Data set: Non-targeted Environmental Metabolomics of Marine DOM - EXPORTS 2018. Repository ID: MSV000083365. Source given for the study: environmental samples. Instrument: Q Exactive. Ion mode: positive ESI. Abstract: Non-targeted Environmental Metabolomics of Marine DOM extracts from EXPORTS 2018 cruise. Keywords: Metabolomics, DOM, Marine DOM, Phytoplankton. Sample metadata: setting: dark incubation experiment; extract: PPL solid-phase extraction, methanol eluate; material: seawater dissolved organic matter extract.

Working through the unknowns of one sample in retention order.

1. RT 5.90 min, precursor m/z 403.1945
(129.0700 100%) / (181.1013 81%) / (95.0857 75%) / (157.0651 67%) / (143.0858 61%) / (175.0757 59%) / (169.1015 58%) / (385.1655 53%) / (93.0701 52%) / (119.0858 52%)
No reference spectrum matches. Tentative formulas, best first: C23H31O4S+, score 0.45. Low-mass fragments fit 169.1015 C13H13+, 143.0858 C11H11+, 129.0700 C10H9+, 119.0858 C9H11+, 95.0857 C7H11+, 93.0701 C7H9+.

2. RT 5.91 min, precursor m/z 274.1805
(274.1807 100%) = C17H24NO2+ precursor / (112.0758 38%) = C6H10NO+ / (197.1176 16%) / (225.1125 12%) / (179.1066 9%) = C11H15O2+ loss of C6H9N / (160.1122 9%) = C11H14N+ / (239.1282 8%) / (174.1280 7%) = C12H16N+ / (207.1018 7%) / (178.1225 7%) = C11H16NO+ loss of C6H8O
Ion formula probably C17H24NO2+.

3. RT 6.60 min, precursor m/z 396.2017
(209.0782 100%) / (362.1674 83%) / (361.1647 82%) = C20H25O6+ loss of H2O + NH3 / (315.1581 73%) / (123.0418 71%) / (333.1692 67%) = C19H25O5+ loss of CH5NO2 / (237.1096 66%) / (380.1782 65%) / (379.1743 57%) / (95.0856 52%) = C7H11+
Ion formula probably C20H30NO7+.

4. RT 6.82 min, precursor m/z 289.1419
(289.1416 100%) = C15H22NaO4+ precursor / (175.0756 12%) = C11H11O2+ / (233.1175 8%) = C14H17O3+ loss of CH5NaO / (109.1014 7%) = C8H13+ / (271.1684 7%) / (231.1388 6%) = C15H19O2+ loss of H3NaO2 / (243.1372 5%) / (187.1119 5%) = C13H15O+ / (271.1355 5%) / (173.0966 4%) = C12H13O+
Ion formula probably C15H22NaO4+. Another ion of the same compound would help confirm this.

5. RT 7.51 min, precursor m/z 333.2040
(333.2042 100%) = C18H30NaO4+ precursor / (177.0890 17%) = C9H14NaO2+ / (315.1592 12%) / (287.1642 10%) / (269.1534 7%) / (179.1046 7%) = C9H16NaO2+ / (171.1175 5%) = C13H15+ / (297.1483 5%) / (213.1281 5%) = C15H17O+ / (273.1489 5%)
Ion formula probably C18H30NaO4+. This spectrum alone may not be enough to confirm it.

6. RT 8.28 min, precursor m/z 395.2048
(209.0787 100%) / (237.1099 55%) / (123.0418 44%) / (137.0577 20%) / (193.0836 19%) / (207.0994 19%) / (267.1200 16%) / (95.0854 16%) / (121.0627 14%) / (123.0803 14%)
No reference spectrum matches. Formula: undetermined. Low-mass fragments fit 95.0854 C7H11+.

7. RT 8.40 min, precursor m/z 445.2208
(445.2196 100%) = C23H34NaO7+ precursor / (371.1536 11%) / (123.0803 7%) / (123.0421 6%) = C5H8NaO2+ / (93.0701 5%) = C7H9+ / (267.1532 5%) / (427.2090 4%) = C23H32NaO6+ loss of H2O / (197.0797 4%) / (95.0857 4%) = C7H11+ / (99.0442 4%) = C5H7O2+
Likely formula C23H34O7 ([M+Na]+, ion C23H34NaO7+). This scan alone may not settle the call.

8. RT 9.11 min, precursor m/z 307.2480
(289.1794 100%) / (173.1541 94%) = C10H21O2+ / (249.1093 85%) / (115.1115 77%) = C7H15O+ / (117.0913 67%) = C6H13O2+ / (107.0852 63%) = C8H11+ / (271.1694 54%) / (119.0856 47%) = C9H11+ / (133.1013 43%) = C10H13+ / (247.1323 43%)
Likely formula C16H34O5 ([M+H]+, ion C16H35O5+).
Structure candidates for C16H34O5 [M+H]+, most likely first: CCCCOCC(C)OCC(C)OCC(C)OCC(C)O (9%); 2-[2-[2-(2-butoxypropoxy)propoxy]propoxy]propan-1-ol, CCCCOC(C)COC(C)COC(C)COC(C)CO (3%); something else (88%)

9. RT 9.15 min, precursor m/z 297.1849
(297.1849 100%) = C20H25O2+ precursor / (251.1806 27%) / (119.0856 26%) = C9H11+ / (159.1168 20%) = C12H15+ / (209.1332 20%) = C16H17+ loss of C4H8O2 / (133.1011 18%) = C10H13+ / (209.0787 16%) / (237.1646 15%) = C18H21+ loss of C2H4O2 / (123.0804 15%) / (107.0854 14%) = C8H11+
The ion is C20H25O2+.

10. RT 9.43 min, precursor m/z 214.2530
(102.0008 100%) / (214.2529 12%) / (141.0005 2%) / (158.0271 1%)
Ion formula probably C14H32N+. Some main peaks are unassigned, so the spectrum may be mixed.
